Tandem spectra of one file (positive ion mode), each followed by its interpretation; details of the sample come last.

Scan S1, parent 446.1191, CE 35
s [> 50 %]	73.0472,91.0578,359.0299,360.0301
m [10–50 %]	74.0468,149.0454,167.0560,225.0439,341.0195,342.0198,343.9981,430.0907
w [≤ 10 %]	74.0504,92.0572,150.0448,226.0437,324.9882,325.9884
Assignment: Likely siloxane background ion. It comes off at 0.0 min.

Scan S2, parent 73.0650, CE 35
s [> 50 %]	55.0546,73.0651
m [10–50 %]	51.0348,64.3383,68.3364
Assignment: Composition C4H9O+; not identified further. It comes off at 0.1 min.
Fragment ions: m/z 55.0546 C4H7+ (loss of H2O) | m/z 73.0651 C4H9O+ (precursor)
Ranked candidates for C4H8O [M+H]+: 2-methylpropanal, CC(C)C=O (0.14) | Butanone, CCC(C)=O (0.07) | not listed (0.79)

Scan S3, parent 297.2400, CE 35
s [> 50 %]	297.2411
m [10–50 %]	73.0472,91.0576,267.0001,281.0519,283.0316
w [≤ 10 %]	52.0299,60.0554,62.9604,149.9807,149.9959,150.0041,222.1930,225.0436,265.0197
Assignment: Composition C16H34NaO3+; not identified further. Another ion of the same compound would help confirm this. Much of the strong signal is not assigned to this ion. It comes off at 0.0 min.

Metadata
Source: Vibrio cholerae
MS platform: Thermo Fusion Orbitrap
Material: bacterial cells
Strain: N16961 background
Method: rp pos
Sample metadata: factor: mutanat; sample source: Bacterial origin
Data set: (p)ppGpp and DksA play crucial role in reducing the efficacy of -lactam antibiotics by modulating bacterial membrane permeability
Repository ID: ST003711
